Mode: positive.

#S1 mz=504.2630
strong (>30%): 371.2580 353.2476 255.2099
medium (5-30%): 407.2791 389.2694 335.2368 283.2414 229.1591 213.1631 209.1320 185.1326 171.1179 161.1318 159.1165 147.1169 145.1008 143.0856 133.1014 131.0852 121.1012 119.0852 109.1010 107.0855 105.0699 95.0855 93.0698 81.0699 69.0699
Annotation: Composition C24H42NO8S+; not identified further. Class: Steroids and steroid derivatives. Confidence 0.99. It comes off at 322 s.
Annotated peaks: 407.2791: C24H39O5+; 283.2414: C21H31+; 255.2099: C19H27+; 229.1591: C16H21O+; 213.1631: C16H21+; 209.1320: C16H17+; 185.1326: C14H17+; 161.1318: C12H17+; 159.1165: C12H15+; 147.1169: C11H15+; 145.1008: C11H13+; 143.0856: C11H11+; 133.1014: C10H13+; 131.0852: C10H11+; 121.1012: C9H13+; 119.0852: C9H11+; 109.1010: C8H13+; 107.0855: C8H11+; 105.0699: C8H9+; 95.0855: C7H11+; 93.0698: C7H9+; 81.0699: C6H9+; 69.0699: C5H9+

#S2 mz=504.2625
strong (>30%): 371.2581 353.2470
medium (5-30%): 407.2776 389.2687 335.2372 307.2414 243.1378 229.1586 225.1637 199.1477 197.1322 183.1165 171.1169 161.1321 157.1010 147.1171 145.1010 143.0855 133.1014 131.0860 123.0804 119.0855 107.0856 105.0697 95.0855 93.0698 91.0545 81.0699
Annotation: Composition C24H42NO8S+; not identified further. It comes off at 318 s.

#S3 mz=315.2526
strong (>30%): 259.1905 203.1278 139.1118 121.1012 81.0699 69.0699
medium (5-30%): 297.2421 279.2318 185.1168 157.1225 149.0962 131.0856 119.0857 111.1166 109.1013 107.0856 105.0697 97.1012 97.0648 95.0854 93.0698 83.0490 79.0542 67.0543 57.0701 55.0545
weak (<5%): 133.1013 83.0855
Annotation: Likely Dibutyl sebacate, CCCCOC(=O)CCCCCCCCC(=O)OCCCC (C18H34O4, [M+H]+). Class: Fatty Acyls. Confidence 0.89. It comes off at 334 s.
Ranked candidates for C18H34O4 [M+H]+: Dibutyl sebacate, CCCCOC(=O)CCCCCCCCC(=O)OCCCC: 0.89; not listed: 0.11
Annotated peaks: 297.2421: C18H33O3+; 279.2318: C18H31O2+; 259.1905: C14H27O4+ (piece *OC(=O)CCCCCCCCC(=O)OCCCC); 203.1278: C10H19O4+; 185.1168: C10H17O3+; 157.1225: C9H17O2+ (piece *CCCCC(=O)OCCCC); 149.0962: C10H13O+; 139.1118: C9H15O+; 133.1013: C10H13+; 131.0856: C10H11+; 121.1012: C9H13+; 119.0857: C9H11+; 111.1166: C8H15+; 109.1013: C8H13+; 107.0856: C8H11+; 105.0697: C8H9+; 97.1012: C7H13+; 97.0648: C6H9O+; 95.0854: C7H11+; 93.0698: C7H9+; 83.0855: C6H11+; 83.0490: C5H7O+; 81.0699: C6H9+; 79.0542: C6H7+; 69.0699: C5H9+; 67.0543: C5H7+; 57.0701: C4H9+ (piece *CCCC); 55.0545: C4H7+

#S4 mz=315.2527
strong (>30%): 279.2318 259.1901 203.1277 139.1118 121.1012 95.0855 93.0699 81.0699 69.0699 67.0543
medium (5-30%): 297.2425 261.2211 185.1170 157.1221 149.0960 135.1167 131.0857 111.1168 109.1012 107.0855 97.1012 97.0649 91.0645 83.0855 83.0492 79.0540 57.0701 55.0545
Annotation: Likely Dibutyl sebacate, CCCCOC(=O)CCCCCCCCC(=O)OCCCC (C18H34O4, [M+H]+). Confidence 0.88. It comes off at 331 s.
Ranked candidates for C18H34O4 [M+H]+: Dibutyl sebacate, CCCCOC(=O)CCCCCCCCC(=O)OCCCC: 0.88; not listed: 0.12
Annotated peaks: 297.2425: C18H33O3+; 279.2318: C18H31O2+; 261.2211: C18H29O+; 259.1901: C14H27O4+ (piece *OC(=O)CCCCCCCCC(=O)OCCCC); 203.1277: C10H19O4+; 185.1170: C10H17O3+; 157.1221: C9H17O2+ (piece *CCCCC(=O)OCCCC); 149.0960: C10H13O+; 139.1118: C9H15O+; 135.1167: C10H15+; 131.0857: C10H11+; 121.1012: C9H13+; 111.1168: C8H15+; 109.1012: C8H13+; 107.0855: C8H11+; 97.1012: C7H13+; 97.0649: C6H9O+; 95.0855: C7H11+; 93.0699: C7H9+; 83.0855: C6H11+; 83.0492: C5H7O+; 81.0699: C6H9+; 79.0540: C6H7+; 69.0699: C5H9+; 67.0543: C5H7+; 57.0701: C4H9+ (piece *CCCC); 55.0545: C4H7+

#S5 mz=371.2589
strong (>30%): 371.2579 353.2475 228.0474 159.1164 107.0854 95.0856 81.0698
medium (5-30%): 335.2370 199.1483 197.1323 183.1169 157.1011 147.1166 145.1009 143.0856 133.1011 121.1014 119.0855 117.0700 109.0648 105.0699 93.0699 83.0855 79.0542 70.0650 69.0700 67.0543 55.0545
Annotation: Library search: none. No formula scored well. Losses from the precursor: H2O to 353.2475, 2 H2O to 335.2370. By mass alone: 159.1164 C12H15+, 157.1011 C12H13+, 147.1166 C11H15+, 145.1009 C11H13+, 143.0856 C11H11+, 133.1011 C10H13+, 121.1014 C9H13+, 119.0855 C9H11+, 117.0700 C9H9+, 109.0648 C7H9O+, 107.0854 C8H11+, 105.0699 C8H9+, 95.0856 C7H11+, 93.0699 C7H9+, 83.0855 C6H11+, 81.0698 C6H9+, 79.0542 C6H7+, 70.0650 C4H8N+, 69.0700 C5H9+, 67.0543 C5H7+, 55.0545 C4H7+. Commonly read as 70.0650 (proline immonium), though other structures fit. It comes off at 338 s.

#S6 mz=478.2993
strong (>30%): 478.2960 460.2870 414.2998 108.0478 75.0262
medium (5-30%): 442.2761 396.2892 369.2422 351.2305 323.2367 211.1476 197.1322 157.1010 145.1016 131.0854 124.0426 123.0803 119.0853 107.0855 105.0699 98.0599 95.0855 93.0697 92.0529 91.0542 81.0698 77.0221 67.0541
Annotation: C27H44NO4S+; most likely C27H43NO4S as [M+H]+. No structure assigned. Class: Steroids and steroid derivatives. Confidence 0.82. It comes off at 333 s.
Ranked candidates for C27H43NO4S [M+H]+: CC(CCC(=O)NCCS(C)=O)C1CCC2C3C(=O)CC4CC(=O)CCC4(C)C3CCC12C (in silico): 0.20; not listed: 0.80
Annotated peaks: 478.2960: C27H44NO4S+ precursor; 460.2870: C27H42NO3S+; 442.2761: C27H40NO2S+; 414.2998: C26H40NO3+; 396.2892: C26H38NO2+; 369.2422: C24H33O3+; 351.2305: C24H31O2+; 323.2367: C23H31O+; 211.1476: C16H19+; 197.1322: C15H17+; 157.1010: C12H13+; 145.1016: C11H13+; 131.0854: C10H11+; 124.0426: C3H10NO2S+; 123.0803: C8H11O+; 119.0853: C9H11+; 108.0478: C3H10NOS+; 107.0855: C8H11+; 105.0699: C8H9+; 98.0599: C5H8NO+; 95.0855: C7H11+; 93.0697: C7H9+; 92.0529: C3H10NS+; 91.0542: C7H7+; 81.0698: C6H9+; 75.0262: C3H7S+; 67.0541: C5H7+

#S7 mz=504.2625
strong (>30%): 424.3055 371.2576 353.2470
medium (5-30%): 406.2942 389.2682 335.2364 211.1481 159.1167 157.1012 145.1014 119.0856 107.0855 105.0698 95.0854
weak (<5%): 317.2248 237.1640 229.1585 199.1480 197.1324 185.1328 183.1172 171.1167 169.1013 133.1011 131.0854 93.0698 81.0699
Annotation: Composition C24H42NO8S+; not identified further. It comes off at 330 s.

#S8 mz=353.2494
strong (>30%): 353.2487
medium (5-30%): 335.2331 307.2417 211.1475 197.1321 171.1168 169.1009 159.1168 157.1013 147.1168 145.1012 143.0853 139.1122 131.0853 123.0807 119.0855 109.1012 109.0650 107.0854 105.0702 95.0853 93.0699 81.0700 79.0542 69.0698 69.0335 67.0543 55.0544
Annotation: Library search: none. Tentative formulas, best first: C21H37O2S+, score 0.49. By mass alone: 171.1168 C13H15+, 159.1168 C12H15+, 157.1013 C12H13+, 147.1168 C11H15+, 145.1012 C11H13+, 143.0853 C11H11+, 139.1122 C9H15O+, 131.0853 C10H11+, 123.0807 C8H11O+, 119.0855 C9H11+, 109.1012 C8H13+, 109.0650 C7H9O+, 107.0854 C8H11+, 105.0702 C8H9+, 95.0853 C7H11+, 93.0699 C7H9+, 81.0700 C6H9+, 79.0542 C6H7+, 69.0698 C5H9+, 69.0335 C4H5O+, 67.0543 C5H7+, 55.0544 C4H7+. It comes off at 321 s.

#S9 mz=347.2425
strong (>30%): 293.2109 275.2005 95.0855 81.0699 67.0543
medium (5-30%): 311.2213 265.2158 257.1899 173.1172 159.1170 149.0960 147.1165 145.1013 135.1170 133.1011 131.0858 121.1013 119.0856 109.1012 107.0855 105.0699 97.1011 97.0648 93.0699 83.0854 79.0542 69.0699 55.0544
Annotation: C18H35O6+; most likely C18H34O6 as [M+H]+. No structure assigned. Confidence 0.97. It comes off at 324 s.
Ranked candidates for C18H34O6 [M+H]+: Phloionic acid, O=C(O)CCCCCCCC(O)C(O)CCCCCCCC(=O)O: 0.30; not listed: 0.70
Annotated peaks: 311.2213: C18H31O4+; 293.2109: C18H29O3+; 275.2005: C18H27O2+; 265.2158: C17H29O2+; 257.1899: C18H25O+; 173.1172: C9H17O3+; 159.1170: C12H15+; 149.0960: C10H13O+; 147.1165: C11H15+; 145.1013: C11H13+; 135.1170: C10H15+; 133.1011: C10H13+; 131.0858: C10H11+; 121.1013: C9H13+; 119.0856: C9H11+; 109.1012: C8H13+; 107.0855: C8H11+; 105.0699: C8H9+; 97.1011: C7H13+; 97.0648: C6H9O+; 95.0855: C7H11+; 93.0699: C7H9+; 83.0854: C6H11+; 81.0699: C6H9+; 79.0542: C6H7+; 69.0699: C5H9+; 67.0543: C5H7+; 55.0544: C4H7+

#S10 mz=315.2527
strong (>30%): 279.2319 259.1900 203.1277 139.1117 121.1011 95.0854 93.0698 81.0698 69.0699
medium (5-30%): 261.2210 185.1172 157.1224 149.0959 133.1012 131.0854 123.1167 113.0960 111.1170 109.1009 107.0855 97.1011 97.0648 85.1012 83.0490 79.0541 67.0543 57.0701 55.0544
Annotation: Likely Dibutyl sebacate, CCCCOC(=O)CCCCCCCCC(=O)OCCCC (C18H34O4, [M+H]+). Class: Fatty Acyls. Confidence 0.85. It comes off at 338 s.
Ranked candidates for C18H34O4 [M+H]+: Dibutyl sebacate, CCCCOC(=O)CCCCCCCCC(=O)OCCCC: 0.85; not listed: 0.15
Annotated peaks: 279.2319: C18H31O2+; 261.2210: C18H29O+; 259.1900: C14H27O4+ (piece *OC(=O)CCCCCCCCC(=O)OCCCC); 203.1277: C10H19O4+; 185.1172: C10H17O3+; 157.1224: C9H17O2+ (piece *CCCCC(=O)OCCCC); 149.0959: C10H13O+; 139.1117: C9H15O+; 133.1012: C10H13+; 131.0854: C10H11+; 123.1167: C9H15+; 121.1011: C9H13+; 113.0960: C7H13O+; 111.1170: C8H15+; 109.1009: C8H13+; 107.0855: C8H11+; 97.1011: C7H13+; 97.0648: C6H9O+; 95.0854: C7H11+; 93.0698: C7H9+; 85.1012: C6H13+; 83.0490: C5H7O+; 81.0698: C6H9+; 79.0541: C6H7+; 69.0699: C5H9+; 67.0543: C5H7+; 57.0701: C4H9+ (piece *CCCC); 55.0544: C4H7+

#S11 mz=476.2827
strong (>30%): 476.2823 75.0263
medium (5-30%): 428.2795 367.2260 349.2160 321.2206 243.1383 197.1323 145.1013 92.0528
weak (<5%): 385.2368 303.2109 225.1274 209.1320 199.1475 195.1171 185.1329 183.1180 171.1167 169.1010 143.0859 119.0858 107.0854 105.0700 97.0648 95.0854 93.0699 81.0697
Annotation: C27H42NO4S+; most likely C27H41NO4S as [M+H]+. No structure assigned. Class: Steroids and steroid derivatives. Confidence 0.89. It comes off at 333 s.
Ranked candidates for C27H41NO4S [M+H]+: CSCCNC(=O)CCC(C)C1CCC2C3CC(=O)C4CC(=O)CCC4(C)C3CC(=O)C12C (in silico): 0.17; CSCCNC(=O)CCC(C)C1CCC2C3C(=O)CC4CC(=O)CCC4(C)C3CC(=O)C12C (in silico): 0.06; not listed: 0.77
Annotated peaks: 476.2823: C27H42NO4S+ precursor; 428.2795: C26H38NO4+; 385.2368: C24H33O4+; 367.2260: C24H31O3+; 349.2160: C24H29O2+; 321.2206: C23H29O+; 243.1383: C16H19O2+; 225.1274: C16H17O+; 209.1320: C16H17+; 199.1475: C15H19+; 197.1323: C15H17+; 185.1329: C14H17+; 169.1010: C13H13+; 145.1013: C11H13+; 119.0858: C9H11+; 107.0854: C8H11+; 95.0854: C7H11+; 93.0699: C7H9+; 92.0528: C3H10NS+; 81.0697: C6H9+; 75.0263: C3H7S+

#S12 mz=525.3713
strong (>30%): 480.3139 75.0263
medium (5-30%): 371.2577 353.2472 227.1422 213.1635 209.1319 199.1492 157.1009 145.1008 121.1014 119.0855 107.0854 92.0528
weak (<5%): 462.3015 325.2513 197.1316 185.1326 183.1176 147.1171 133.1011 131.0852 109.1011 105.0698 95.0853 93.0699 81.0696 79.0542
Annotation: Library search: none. Tentative formulas, best first: C29H53N2O4S+, score 0.41. Losses from the precursor: C2H7N to 480.3139. By mass alone: 157.1009 C12H13+, 145.1008 C11H13+, 121.1014 C9H13+, 119.0855 C9H11+, 107.0854 C8H11+. It comes off at 335 s.

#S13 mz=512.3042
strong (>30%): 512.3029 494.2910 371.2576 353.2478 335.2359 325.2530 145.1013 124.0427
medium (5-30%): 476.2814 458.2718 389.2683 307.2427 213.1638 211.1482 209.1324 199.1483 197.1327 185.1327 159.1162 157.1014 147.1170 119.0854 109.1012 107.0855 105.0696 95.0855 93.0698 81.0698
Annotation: C27H46NO6S+; most likely C27H45NO6S as [M+H]+. No structure assigned. Class: Steroids and steroid derivatives. Confidence 0.87. It comes off at 320 s.
Ranked candidates for C27H45NO6S [M+H]+: CC(CCC(=O)NCCS(C)(=O)=O)C1CCC2C3C(O)CC4CC(O)CCC4(C)C3CC(=O)C12C (in silico): 0.13; not listed: 0.87
Annotated peaks: 512.3029: C27H46NO6S+ precursor; 476.2814: C27H42NO4S+; 458.2718: C27H40NO3S+; 389.2683: C24H37O4+; 371.2576: C24H35O3+; 353.2478: C24H33O2+; 335.2359: C24H31O+; 325.2530: C23H33O+; 213.1638: C16H21+; 211.1482: C16H19+; 209.1324: C16H17+; 199.1483: C15H19+; 197.1327: C15H17+; 185.1327: C14H17+; 159.1162: C12H15+; 157.1014: C12H13+; 147.1170: C11H15+; 145.1013: C11H13+; 124.0427: C3H10NO2S+; 119.0854: C9H11+; 109.1012: C8H13+; 107.0855: C8H11+; 105.0696: C8H9+; 95.0855: C7H11+; 93.0698: C7H9+; 81.0698: C6H9+

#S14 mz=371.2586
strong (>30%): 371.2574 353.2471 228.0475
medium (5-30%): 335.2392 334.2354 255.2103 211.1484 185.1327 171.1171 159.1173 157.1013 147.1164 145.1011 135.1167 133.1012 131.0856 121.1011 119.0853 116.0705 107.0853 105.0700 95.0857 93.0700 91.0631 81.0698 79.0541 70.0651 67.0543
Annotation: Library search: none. No formula scored well. Losses from the precursor: H2O to 353.2471. By mass alone: 171.1171 C13H15+, 159.1173 C12H15+, 157.1013 C12H13+, 147.1164 C11H15+, 145.1011 C11H13+, 135.1167 C10H15+, 133.1012 C10H13+, 131.0856 C10H11+, 121.1011 C9H13+, 119.0853 C9H11+, 116.0705 C5H10NO2+, 107.0853 C8H11+, 105.0700 C8H9+, 95.0857 C7H11+, 93.0700 C7H9+, 81.0698 C6H9+, 79.0541 C6H7+, 70.0651 C4H8N+, 67.0543 C5H7+. It comes off at 334 s.

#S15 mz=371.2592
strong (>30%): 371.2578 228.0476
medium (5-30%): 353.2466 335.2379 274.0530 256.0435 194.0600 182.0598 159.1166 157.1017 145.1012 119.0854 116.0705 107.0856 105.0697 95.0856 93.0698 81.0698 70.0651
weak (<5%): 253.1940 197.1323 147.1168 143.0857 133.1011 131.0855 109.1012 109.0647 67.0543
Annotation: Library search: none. No formula scored well. By mass alone: 159.1166 C12H15+, 157.1017 C12H13+, 145.1012 C11H13+, 119.0854 C9H11+, 116.0705 C5H10NO2+, 107.0856 C8H11+, 105.0697 C8H9+, 95.0856 C7H11+, 93.0698 C7H9+, 81.0698 C6H9+, 70.0651 C4H8N+. It comes off at 330 s.

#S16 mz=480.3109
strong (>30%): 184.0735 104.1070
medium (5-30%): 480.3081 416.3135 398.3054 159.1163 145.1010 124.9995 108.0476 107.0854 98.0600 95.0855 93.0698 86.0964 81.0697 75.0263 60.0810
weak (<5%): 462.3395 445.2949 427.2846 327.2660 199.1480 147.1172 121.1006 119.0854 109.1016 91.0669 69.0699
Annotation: Likely the lipid LPC 15:1 (C23H46NO7P, [M+H]+). Confidence 0.83. It comes off at 323 s.
Annotated peaks: 480.3081: C23H47NO7P+ precursor; 199.1480: C15H19+; 184.0735: C5H15NO4P+; 159.1163: C12H15+; 147.1172: C11H15+; 145.1010: C11H13+; 124.9995: C2H6O4P+; 119.0854: C9H11+; 107.0854: C8H11+; 104.1070: C5H14NO+; 98.0600: C5H8NO+; 95.0855: C7H11+; 93.0698: C7H9+; 86.0964: C5H12N+; 81.0697: C6H9+; 69.0699: C5H9+; 60.0810: C3H10N+

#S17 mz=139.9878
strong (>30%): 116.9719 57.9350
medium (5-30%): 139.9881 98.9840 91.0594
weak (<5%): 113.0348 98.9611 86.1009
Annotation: Reads as inorganic or metal-containing ion. Confidence 0.80. It comes off at 332 s.

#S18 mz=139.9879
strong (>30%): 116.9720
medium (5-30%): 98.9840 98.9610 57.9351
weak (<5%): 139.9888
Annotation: Reads as inorganic or metal-containing ion. Confidence 0.80. It comes off at 322 s.

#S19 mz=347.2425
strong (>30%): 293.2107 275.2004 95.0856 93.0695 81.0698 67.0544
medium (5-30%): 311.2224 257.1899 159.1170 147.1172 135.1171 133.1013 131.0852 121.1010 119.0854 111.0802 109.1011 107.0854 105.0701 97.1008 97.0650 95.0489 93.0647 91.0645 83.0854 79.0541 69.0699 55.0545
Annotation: C18H35O6+; most likely C18H34O6 as [M+H]+. No structure assigned. Class: Fatty Acyls. Confidence 0.95. It comes off at 329 s.
Ranked candidates for C18H34O6 [M+H]+: Phloionic acid, O=C(O)CCCCCCCC(O)C(O)CCCCCCCC(=O)O: 0.30; not listed: 0.70
Annotated peaks: 311.2224: C18H31O4+; 293.2107: C18H29O3+; 275.2004: C18H27O2+; 257.1899: C18H25O+; 159.1170: C12H15+; 147.1172: C11H15+; 135.1171: C10H15+; 133.1013: C10H13+; 131.0852: C10H11+; 121.1010: C9H13+; 119.0854: C9H11+; 111.0802: C7H11O+; 109.1011: C8H13+; 107.0854: C8H11+; 105.0701: C8H9+; 97.1008: C7H13+; 97.0650: C6H9O+; 95.0856: C7H11+; 95.0489: C6H7O+; 93.0695: C7H9+; 83.0854: C6H11+; 81.0698: C6H9+; 79.0541: C6H7+; 69.0699: C5H9+; 67.0544: C5H7+; 55.0545: C4H7+

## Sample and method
Sample origin: Mus musculus
Mass spectrometer: Q Exactive
Study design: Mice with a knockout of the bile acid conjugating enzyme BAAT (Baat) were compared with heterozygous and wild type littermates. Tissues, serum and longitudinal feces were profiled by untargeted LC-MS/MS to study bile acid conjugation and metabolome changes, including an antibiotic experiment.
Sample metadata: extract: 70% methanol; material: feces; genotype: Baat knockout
Title: BAAT knockout mouse metabolome
Keywords: Mouse, bile acid, BAAT
